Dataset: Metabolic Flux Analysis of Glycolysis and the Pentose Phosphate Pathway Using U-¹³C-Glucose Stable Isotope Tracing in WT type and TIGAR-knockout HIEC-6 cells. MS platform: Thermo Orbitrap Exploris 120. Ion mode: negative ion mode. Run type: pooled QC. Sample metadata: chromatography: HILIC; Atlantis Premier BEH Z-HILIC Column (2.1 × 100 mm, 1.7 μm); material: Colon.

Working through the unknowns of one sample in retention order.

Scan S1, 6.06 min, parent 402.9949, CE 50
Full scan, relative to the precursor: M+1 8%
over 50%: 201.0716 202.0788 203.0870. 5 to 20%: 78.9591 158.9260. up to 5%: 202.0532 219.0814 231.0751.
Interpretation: Ion formula C9H13N2O12P2-; adduct and structure open. Much of the strong signal is not assigned to this ion.

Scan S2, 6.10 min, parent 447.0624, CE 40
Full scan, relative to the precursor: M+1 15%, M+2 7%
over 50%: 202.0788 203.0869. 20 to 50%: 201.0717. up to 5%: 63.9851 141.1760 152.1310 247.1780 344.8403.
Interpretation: Ranked ion formulas (unconfirmed): C24H16O7P- (77% of fragment height); C17H21O10P2- (77% of fragment height). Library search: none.

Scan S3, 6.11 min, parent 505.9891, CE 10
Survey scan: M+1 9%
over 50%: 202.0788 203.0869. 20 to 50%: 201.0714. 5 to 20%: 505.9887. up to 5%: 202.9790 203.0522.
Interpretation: Reads as copper adduct ion (CuC13H18N3O12Cl-). (p = 0.57)

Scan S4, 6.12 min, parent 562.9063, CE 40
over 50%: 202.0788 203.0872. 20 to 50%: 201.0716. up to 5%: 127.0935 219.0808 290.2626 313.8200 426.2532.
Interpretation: Reads as inorganic or metal-containing ion. This scan alone may not settle the call. (p = 0.78)

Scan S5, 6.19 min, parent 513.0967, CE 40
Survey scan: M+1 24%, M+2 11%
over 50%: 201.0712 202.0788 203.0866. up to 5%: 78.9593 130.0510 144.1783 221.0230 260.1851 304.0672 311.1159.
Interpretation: Reads as copper adduct ion (CuC18H30N2O9S-). (p = 0.63)

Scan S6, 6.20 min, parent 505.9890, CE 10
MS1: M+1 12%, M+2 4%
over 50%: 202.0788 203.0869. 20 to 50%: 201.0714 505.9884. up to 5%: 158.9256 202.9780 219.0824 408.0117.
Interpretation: Reads as copper adduct ion (CuC13H18N3O12Cl-). (p = 0.57)

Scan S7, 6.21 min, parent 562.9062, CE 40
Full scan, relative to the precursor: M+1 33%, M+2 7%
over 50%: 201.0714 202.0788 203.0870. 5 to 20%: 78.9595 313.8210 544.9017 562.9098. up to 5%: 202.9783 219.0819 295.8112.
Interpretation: Reads as inorganic or metal-containing ion. This scan alone may not settle the call. (p = 0.78)

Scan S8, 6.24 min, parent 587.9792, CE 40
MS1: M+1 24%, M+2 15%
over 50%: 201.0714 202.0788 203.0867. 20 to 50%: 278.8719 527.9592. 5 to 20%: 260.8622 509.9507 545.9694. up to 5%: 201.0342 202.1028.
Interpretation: Reads as inorganic or metal-containing ion. This scan alone may not settle the call. (p = 0.78)
